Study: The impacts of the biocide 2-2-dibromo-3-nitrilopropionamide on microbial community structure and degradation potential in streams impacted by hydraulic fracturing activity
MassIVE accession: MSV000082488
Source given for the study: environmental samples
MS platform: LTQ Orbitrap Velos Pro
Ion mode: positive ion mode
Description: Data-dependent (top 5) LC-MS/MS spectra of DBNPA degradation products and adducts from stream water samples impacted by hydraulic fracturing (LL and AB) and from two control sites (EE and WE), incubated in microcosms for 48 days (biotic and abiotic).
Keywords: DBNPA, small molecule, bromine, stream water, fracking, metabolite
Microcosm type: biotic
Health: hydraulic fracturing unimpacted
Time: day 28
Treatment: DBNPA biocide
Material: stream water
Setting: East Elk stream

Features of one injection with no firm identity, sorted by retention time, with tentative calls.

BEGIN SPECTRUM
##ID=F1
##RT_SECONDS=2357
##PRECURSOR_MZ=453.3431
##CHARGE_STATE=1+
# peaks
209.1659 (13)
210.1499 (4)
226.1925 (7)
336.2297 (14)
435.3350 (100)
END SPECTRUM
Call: Tentatively O=C1CCCCC(=O)NCCCCCCNC(=O)CCCCC(=O)NCCCCCCN1 (C24H44N4O4, [M+H]+). Likely class: Lactams.
Structure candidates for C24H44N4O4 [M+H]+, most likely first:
  0.64 O=C1CCCCC(=O)NCCCCCCNC(=O)CCCCC(=O)NCCCCCCN1
  0.08 O=C1CCCCCNC(=O)CCCCCNC(=O)CCCCCNC(=O)CCCCCN1
  0.28 something else
Peak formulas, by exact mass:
  209.1659 C12H21N2O+
  210.1499 C12H20NO2+
  435.3350 C24H43N4O3+ (H2O lost)

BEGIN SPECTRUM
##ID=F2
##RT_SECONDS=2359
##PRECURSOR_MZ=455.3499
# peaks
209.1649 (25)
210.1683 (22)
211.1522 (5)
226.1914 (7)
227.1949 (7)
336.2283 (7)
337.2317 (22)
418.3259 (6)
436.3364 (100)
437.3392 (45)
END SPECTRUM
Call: Tentative composition C24H45N4O4+. What was isolated is the M+2 isotope of that ion.

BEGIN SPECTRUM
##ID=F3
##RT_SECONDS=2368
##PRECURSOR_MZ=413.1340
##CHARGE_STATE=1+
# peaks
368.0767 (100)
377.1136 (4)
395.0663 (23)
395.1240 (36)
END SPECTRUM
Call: Mass differences fit H2O to 395.1240, C2H7N to 368.0767. Formula candidates: C21H21N2O7+ 0.65. If right, neutral C21H20N2O7, [M+H]+. If C21H21N2O7+: peaks explained: 395.1240 C21H19N2O6+, 377.1136 C21H17N2O5+, 368.0767 C19H14NO7+. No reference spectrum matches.

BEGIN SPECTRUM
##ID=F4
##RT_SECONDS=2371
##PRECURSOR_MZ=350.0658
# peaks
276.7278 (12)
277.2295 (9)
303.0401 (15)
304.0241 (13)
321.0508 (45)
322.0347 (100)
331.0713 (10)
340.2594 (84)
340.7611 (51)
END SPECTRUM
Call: Mass differences fit C2H4 to 322.0347, C2H6O to 304.0241. No formula scored well. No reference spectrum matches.

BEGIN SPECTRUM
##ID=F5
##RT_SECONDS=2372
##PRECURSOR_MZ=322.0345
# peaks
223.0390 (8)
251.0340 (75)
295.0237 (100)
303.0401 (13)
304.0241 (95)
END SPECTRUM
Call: Mass differences fit H2O to 304.0241, HCN to 295.0237. Formula candidates: C9H12N3O8S+ 0.27; C12H13NNaO6S+ 0.10. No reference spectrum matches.

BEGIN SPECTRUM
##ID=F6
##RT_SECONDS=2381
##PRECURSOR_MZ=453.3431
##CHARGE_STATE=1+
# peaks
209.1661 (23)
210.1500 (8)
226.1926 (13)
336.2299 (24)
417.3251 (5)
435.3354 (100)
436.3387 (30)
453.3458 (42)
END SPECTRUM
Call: Tentatively O=C1CCCCC(=O)NCCCCCCNC(=O)CCCCC(=O)NCCCCCCN1 (C24H44N4O4, [M+H]+). Likely class: Lactams.
Structure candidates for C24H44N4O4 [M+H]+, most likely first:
  0.65 O=C1CCCCC(=O)NCCCCCCNC(=O)CCCCC(=O)NCCCCCCN1
  0.08 O=C1CCCCCNC(=O)CCCCCNC(=O)CCCCCNC(=O)CCCCCN1
  0.27 something else
Peak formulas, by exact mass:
  209.1661 C12H21N2O+
  210.1500 C12H20NO2+
  417.3251 C24H41N4O2+ (2 H2O lost)
  435.3354 C24H43N4O3+ (H2O lost)
  453.3458 C24H45N4O4+ (precursor)

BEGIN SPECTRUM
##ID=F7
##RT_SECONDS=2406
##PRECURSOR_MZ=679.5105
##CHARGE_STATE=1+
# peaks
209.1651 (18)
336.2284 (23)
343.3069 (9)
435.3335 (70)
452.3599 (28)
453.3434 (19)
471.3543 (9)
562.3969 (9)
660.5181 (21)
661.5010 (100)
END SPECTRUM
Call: Tentatively O=C1CCCCC(=O)NCCCCCCNC(=O)CCCCC(=O)NCCCCCCNC(=O)CCCCC(=O)NCCCCCCN1 (C36H66N6O6, [M+H]+).
Structure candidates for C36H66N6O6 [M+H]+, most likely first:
  0.63 O=C1CCCCC(=O)NCCCCCCNC(=O)CCCCC(=O)NCCCCCCNC(=O)CCCCC(=O)NCCCCCCN1
  0.37 something else
Peak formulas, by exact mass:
  209.1651 C12H21N2O+
  336.2284 C18H30N3O3+
  343.3069 C18H39N4O2+
  435.3335 C24H43N4O3+
  452.3599 C24H46N5O3+
  453.3434 C24H45N4O4+
  471.3543 C24H47N4O5+
  562.3969 C30H52N5O5+
  661.5010 C36H65N6O5+ (H2O lost)

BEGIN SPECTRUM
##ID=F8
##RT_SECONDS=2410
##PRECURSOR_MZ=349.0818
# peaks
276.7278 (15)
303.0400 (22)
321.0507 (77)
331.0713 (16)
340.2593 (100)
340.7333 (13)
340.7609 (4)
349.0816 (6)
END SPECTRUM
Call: Mass differences fit H2O to 331.0713, C2H4 to 321.0507, C2H6O to 303.0400. No formula scored well. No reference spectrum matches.

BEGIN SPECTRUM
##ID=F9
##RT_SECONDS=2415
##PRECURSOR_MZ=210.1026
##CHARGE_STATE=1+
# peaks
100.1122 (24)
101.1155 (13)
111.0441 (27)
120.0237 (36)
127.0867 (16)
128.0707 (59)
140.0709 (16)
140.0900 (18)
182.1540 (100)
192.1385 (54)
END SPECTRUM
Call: No formula scored well. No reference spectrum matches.

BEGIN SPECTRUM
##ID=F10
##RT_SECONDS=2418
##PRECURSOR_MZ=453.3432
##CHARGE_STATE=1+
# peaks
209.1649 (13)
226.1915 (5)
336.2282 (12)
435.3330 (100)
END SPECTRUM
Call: Tentatively O=C1CCCCC(=O)NCCCCCCNC(=O)CCCCC(=O)NCCCCCCN1 (C24H44N4O4, [M+H]+). Likely class: Lactams.
Structure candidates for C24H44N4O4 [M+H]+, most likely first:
  0.64 O=C1CCCCC(=O)NCCCCCCNC(=O)CCCCC(=O)NCCCCCCN1
  0.08 O=C1CCCCCNC(=O)CCCCCNC(=O)CCCCCNC(=O)CCCCCN1
  0.28 something else
Peak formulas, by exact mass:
  209.1649 C12H21N2O+
  226.1915 C12H24N3O+
  336.2282 C18H30N3O3+
  435.3330 C24H43N4O3+ (H2O lost)

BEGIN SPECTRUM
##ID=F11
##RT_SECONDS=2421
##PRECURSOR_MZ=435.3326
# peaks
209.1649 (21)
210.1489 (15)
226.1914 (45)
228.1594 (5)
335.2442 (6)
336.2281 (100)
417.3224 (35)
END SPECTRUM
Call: Tentative composition C24H43N4O3+. May be an in-source fragment.
Peak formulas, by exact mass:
  209.1649 C12H21N2O+
  210.1489 C12H20NO2+
  226.1914 C12H24N3O+
  228.1594 C12H22NO3+
  335.2442 C18H31N4O2+
  336.2281 C18H30N3O3+ (C6H13N lost)
  417.3224 C24H41N4O2+ (H2O lost)

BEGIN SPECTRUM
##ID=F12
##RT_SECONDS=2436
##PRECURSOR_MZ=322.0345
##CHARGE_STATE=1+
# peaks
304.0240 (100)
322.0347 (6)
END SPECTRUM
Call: Mass differences fit H2O to 304.0240. Formula candidates: C9H12N3O8S+ 0.22. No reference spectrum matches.

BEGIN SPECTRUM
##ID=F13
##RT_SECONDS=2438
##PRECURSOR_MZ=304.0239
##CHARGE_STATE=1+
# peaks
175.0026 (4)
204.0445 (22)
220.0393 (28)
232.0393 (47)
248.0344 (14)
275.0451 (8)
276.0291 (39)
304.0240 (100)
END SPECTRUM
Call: Likely metal adduct ion.

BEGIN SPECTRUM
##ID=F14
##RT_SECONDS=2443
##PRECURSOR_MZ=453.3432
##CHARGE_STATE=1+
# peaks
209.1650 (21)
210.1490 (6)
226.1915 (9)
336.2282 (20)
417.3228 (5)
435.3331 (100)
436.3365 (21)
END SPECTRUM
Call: Tentatively O=C1CCCCC(=O)NCCCCCCNC(=O)CCCCC(=O)NCCCCCCN1 (C24H44N4O4, [M+H]+). Likely class: Lactams.
Structure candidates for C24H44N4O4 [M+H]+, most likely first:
  0.65 O=C1CCCCC(=O)NCCCCCCNC(=O)CCCCC(=O)NCCCCCCN1
  0.08 O=C1CCCCCNC(=O)CCCCCNC(=O)CCCCCNC(=O)CCCCCN1
  0.27 something else
Peak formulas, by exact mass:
  209.1650 C12H21N2O+
  210.1490 C12H20NO2+
  226.1915 C12H24N3O+
  336.2282 C18H30N3O3+
  417.3228 C24H41N4O2+ (2 H2O lost)
  435.3331 C24H43N4O3+ (H2O lost)

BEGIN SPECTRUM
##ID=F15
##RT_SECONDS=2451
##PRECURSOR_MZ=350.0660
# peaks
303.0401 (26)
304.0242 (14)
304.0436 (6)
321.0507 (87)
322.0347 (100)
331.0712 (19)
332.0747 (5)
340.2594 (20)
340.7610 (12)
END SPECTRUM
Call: Mass differences fit C2H4 to 322.0347, C2H6O to 304.0242. No formula scored well. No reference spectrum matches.

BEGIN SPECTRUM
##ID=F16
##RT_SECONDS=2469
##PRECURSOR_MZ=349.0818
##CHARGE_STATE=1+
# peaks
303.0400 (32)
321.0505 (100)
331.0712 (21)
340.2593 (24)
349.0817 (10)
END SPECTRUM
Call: Mass differences fit H2O to 331.0712, C2H4 to 321.0505, C2H6O to 303.0400. Formula candidates: C19H13N2O5+ 0.51; C17H18O6P+ 0.18. If right, neutral C19H12N2O5, [M+H]+. If C19H13N2O5+: fragment formulas: 331.0712 C19H11N2O4+, 321.0505 C17H9N2O5+. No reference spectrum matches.

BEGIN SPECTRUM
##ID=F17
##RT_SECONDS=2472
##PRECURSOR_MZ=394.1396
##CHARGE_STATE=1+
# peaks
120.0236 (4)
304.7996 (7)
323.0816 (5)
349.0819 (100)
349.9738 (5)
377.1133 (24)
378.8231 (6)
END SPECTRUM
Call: Likely formula C21H19N3O5 ([M+H]+, ion C21H20N3O5+).
Peak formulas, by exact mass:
  323.0816 C21H11N2O2+ (H9NO3 lost)
  349.0819 C19H13N2O5+ (C2H7N lost)
  377.1133 C21H17N2O5+ (NH3 lost)

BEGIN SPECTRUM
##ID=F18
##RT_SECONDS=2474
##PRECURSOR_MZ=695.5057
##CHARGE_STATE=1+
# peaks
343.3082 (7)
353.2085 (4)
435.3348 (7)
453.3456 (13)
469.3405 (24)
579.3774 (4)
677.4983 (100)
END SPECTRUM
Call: Tentative composition C36H67N6O7+.
Peak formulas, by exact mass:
  435.3348 C24H43N4O3+
  453.3456 C24H45N4O4+
  469.3405 C24H45N4O5+
  579.3774 C30H51N4O7+
  677.4983 C36H65N6O6+ (H2O lost)

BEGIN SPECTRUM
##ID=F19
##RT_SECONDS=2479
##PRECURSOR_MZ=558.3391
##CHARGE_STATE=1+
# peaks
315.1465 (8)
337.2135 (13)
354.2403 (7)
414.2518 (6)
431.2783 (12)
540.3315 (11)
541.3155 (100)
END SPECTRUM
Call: Tentative composition C28H44N7O5+.
Peak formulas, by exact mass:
  540.3315 C28H42N7O4+ (H2O lost)
  541.3155 C28H41N6O5+ (NH3 lost)

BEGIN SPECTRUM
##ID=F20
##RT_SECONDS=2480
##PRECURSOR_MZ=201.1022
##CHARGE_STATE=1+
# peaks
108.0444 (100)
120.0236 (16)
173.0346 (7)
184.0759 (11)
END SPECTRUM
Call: Mass differences fit NH3 to 184.0759. Formula candidates: C12H13N2O+ 0.95. If right, neutral C12H12N2O, [M+H]+. If C12H13N2O+: peaks explained: 184.0759 C12H10NO+, 108.0444 C6H6NO+. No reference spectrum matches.

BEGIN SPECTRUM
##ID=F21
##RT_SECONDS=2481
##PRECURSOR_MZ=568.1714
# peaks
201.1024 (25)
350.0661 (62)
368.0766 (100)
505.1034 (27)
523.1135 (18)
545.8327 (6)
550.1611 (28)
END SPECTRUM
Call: Mass differences fit H2O to 550.1611, C2H7N to 523.1135. Formula candidates: C31H26N3O8+ 0.22. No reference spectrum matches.

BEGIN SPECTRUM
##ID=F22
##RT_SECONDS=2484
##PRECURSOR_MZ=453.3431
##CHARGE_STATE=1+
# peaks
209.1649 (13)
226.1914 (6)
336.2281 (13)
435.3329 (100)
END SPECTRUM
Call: Tentatively O=C1CCCCC(=O)NCCCCCCNC(=O)CCCCC(=O)NCCCCCCN1 (C24H44N4O4, [M+H]+).
Structure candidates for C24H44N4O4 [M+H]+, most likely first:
  0.64 O=C1CCCCC(=O)NCCCCCCNC(=O)CCCCC(=O)NCCCCCCN1
  0.08 O=C1CCCCCNC(=O)CCCCCNC(=O)CCCCCNC(=O)CCCCCN1
  0.28 something else
Peak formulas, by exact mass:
  209.1649 C12H21N2O+
  226.1914 C12H24N3O+
  336.2281 C18H30N3O3+
  435.3329 C24H43N4O3+ (H2O lost)

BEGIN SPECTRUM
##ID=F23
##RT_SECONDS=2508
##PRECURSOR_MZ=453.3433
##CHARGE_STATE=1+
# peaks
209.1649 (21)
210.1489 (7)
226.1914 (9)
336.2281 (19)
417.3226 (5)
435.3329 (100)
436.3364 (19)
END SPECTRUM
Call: Tentatively O=C1CCCCC(=O)NCCCCCCNC(=O)CCCCC(=O)NCCCCCCN1 (C24H44N4O4, [M+H]+). Likely class: Lactams.
Structure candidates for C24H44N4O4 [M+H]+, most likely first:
  0.65 O=C1CCCCC(=O)NCCCCCCNC(=O)CCCCC(=O)NCCCCCCN1
  0.08 O=C1CCCCCNC(=O)CCCCCNC(=O)CCCCCNC(=O)CCCCCN1
  0.27 something else
Peak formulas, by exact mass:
  209.1649 C12H21N2O+
  210.1489 C12H20NO2+
  226.1914 C12H24N3O+
  336.2281 C18H30N3O3+
  417.3226 C24H41N4O2+ (2 H2O lost)
  435.3329 C24H43N4O3+ (H2O lost)

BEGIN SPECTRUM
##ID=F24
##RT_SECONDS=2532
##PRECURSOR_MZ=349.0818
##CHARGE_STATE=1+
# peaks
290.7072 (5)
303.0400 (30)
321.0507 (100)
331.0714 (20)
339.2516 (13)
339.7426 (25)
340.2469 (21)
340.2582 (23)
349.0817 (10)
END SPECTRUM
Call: Mass differences fit H2O to 331.0714, C2H4 to 321.0507, C2H6O to 303.0400. Formula candidates: C19H13N2O5+ 0.51; C17H18O6P+ 0.45. If right, neutral C19H12N2O5, [M+H]+. If C19H13N2O5+: assigned ions: 331.0714 C19H11N2O4+, 321.0507 C17H9N2O5+. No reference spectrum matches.

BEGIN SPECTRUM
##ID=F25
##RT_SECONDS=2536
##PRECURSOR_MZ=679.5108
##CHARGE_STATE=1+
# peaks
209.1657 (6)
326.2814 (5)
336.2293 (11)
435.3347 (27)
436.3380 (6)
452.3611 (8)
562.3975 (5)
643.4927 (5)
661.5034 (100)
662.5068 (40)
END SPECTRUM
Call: Likely formula C36H66N6O6 ([M+H]+, ion C36H67N6O6+).
Structure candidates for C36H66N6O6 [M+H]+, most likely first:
  0.16 O=C1CCCCC(=O)NCCCCCCNC(=O)CCCCC(=O)NCCCCCCNC(=O)CCCCC(=O)NCCCCCCN1
  0.84 something else
Peak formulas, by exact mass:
  209.1657 C12H21N2O+
  326.2814 C18H36N3O2+
  336.2293 C18H30N3O3+
  435.3347 C24H43N4O3+
  452.3611 C24H46N5O3+
  562.3975 C30H52N5O5+
  643.4927 C36H63N6O4+ (2 H2O lost)
  661.5034 C36H65N6O5+ (H2O lost)

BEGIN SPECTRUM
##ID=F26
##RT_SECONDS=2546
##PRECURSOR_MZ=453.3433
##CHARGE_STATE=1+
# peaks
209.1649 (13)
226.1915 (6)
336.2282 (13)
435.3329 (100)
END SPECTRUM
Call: Tentatively O=C1CCCCC(=O)NCCCCCCNC(=O)CCCCC(=O)NCCCCCCN1 (C24H44N4O4, [M+H]+). Likely class: Lactams.
Structure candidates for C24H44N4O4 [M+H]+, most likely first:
  0.64 O=C1CCCCC(=O)NCCCCCCNC(=O)CCCCC(=O)NCCCCCCN1
  0.08 O=C1CCCCCNC(=O)CCCCCNC(=O)CCCCCNC(=O)CCCCCN1
  0.28 something else
Peak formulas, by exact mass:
  209.1649 C12H21N2O+
  226.1915 C12H24N3O+
  336.2282 C18H30N3O3+
  435.3329 C24H43N4O3+ (H2O lost)

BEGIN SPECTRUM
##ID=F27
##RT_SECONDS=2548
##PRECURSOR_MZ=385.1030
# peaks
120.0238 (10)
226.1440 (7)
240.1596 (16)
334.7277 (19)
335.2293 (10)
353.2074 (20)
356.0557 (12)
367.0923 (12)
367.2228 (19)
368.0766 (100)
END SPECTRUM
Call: Mass differences fit NH3 to 368.0766, H2O to 367.0923. No formula scored well. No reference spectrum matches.

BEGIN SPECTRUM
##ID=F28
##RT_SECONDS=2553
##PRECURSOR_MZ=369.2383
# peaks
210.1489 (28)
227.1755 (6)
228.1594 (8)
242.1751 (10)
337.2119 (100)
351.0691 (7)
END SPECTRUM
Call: Likely formula C19H32N2O5 ([M+H]+, ion C19H33N2O5+).
Peak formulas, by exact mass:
  210.1489 C12H20NO2+
  227.1755 C12H23N2O2+
  228.1594 C12H22NO3+
  242.1751 C13H24NO3+
  337.2119 C18H29N2O4+ (CH4O lost)

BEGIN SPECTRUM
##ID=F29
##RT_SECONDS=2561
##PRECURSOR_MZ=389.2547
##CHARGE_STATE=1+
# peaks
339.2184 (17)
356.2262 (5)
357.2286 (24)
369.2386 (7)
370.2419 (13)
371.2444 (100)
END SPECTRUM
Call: Mass differences fit H2O to 371.2444, CH4O to 357.2286. Formula candidates: C20H37O7+ 0.67; C21H33N4O3+ 0.22. If right, neutral C20H36O7, [M+H]+. If C20H37O7+: fragments: 371.2444 C20H35O6+, 357.2286 C19H33O6+, 339.2184 C19H31O5+. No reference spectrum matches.

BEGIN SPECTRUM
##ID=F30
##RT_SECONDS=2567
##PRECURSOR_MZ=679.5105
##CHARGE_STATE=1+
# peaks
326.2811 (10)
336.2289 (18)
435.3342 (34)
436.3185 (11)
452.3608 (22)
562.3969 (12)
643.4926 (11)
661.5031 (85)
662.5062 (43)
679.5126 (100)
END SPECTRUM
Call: Likely formula C36H66N6O6 ([M+H]+, ion C36H67N6O6+).
Structure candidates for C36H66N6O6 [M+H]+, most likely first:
  0.17 O=C1CCCCC(=O)NCCCCCCNC(=O)CCCCC(=O)NCCCCCCNC(=O)CCCCC(=O)NCCCCCCN1
  0.83 something else
Peak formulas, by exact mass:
  326.2811 C18H36N3O2+
  336.2289 C18H30N3O3+
  435.3342 C24H43N4O3+
  436.3185 C24H42N3O4+
  452.3608 C24H46N5O3+
  562.3969 C30H52N5O5+
  643.4926 C36H63N6O4+ (2 H2O lost)
  661.5031 C36H65N6O5+ (H2O lost)
  662.5062 C36H66N6O5+•
  679.5126 C36H67N6O6+ (precursor)

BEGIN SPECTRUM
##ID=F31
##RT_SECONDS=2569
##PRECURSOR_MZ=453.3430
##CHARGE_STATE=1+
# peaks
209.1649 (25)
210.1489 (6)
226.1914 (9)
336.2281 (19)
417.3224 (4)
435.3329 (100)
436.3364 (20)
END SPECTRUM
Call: Tentatively O=C1CCCCC(=O)NCCCCCCNC(=O)CCCCC(=O)NCCCCCCN1 (C24H44N4O4, [M+H]+). Likely class: Lactams.
Structure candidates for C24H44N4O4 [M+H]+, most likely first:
  0.65 O=C1CCCCC(=O)NCCCCCCNC(=O)CCCCC(=O)NCCCCCCN1
  0.08 O=C1CCCCCNC(=O)CCCCCNC(=O)CCCCCNC(=O)CCCCCN1
  0.27 something else
Peak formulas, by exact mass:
  209.1649 C12H21N2O+
  210.1489 C12H20NO2+
  226.1914 C12H24N3O+
  336.2281 C18H30N3O3+
  417.3224 C24H41N4O2+ (2 H2O lost)
  435.3329 C24H43N4O3+ (H2O lost)

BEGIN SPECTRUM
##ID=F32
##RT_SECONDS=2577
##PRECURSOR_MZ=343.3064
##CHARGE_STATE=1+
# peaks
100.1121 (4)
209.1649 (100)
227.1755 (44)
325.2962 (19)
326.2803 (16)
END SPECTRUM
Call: Ion formula C18H39N4O2+; adduct and structure open. Much of the strong signal is not assigned to this ion.

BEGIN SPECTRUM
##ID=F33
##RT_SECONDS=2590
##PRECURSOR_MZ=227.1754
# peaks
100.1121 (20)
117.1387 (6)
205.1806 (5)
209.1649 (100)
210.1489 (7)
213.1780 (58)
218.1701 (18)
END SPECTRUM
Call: Likely formula C12H22N2O2 ([M+H]+, ion C12H23N2O2+).
Structure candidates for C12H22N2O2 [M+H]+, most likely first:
  0.11 1,8-diazacyclotetradecane-2,7-dione, O=C1CCCCC(=O)NCCCCCCN1
  0.89 something else
Peak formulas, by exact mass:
  100.1121 C6H14N+
  117.1387 C6H17N2+
  209.1649 C12H21N2O+ (H2O lost)
  210.1489 C12H20NO2+ (NH3 lost)

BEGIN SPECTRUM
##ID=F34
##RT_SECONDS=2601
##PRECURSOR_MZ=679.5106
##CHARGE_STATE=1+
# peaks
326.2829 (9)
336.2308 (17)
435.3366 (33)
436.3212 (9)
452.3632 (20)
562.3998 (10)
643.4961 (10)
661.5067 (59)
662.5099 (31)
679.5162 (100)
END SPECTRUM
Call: Likely formula C36H66N6O6 ([M+H]+, ion C36H67N6O6+).
Structure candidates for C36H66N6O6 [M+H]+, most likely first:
  0.17 O=C1CCCCC(=O)NCCCCCCNC(=O)CCCCC(=O)NCCCCCCNC(=O)CCCCC(=O)NCCCCCCN1
  0.83 something else
Peak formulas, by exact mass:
  326.2829 C23H36N+
  435.3366 C26H45NO4+•
  436.3212 C26H44O5+•
  662.5099 C36H66N6O5+•
  679.5162 C36H67N6O6+ (precursor)
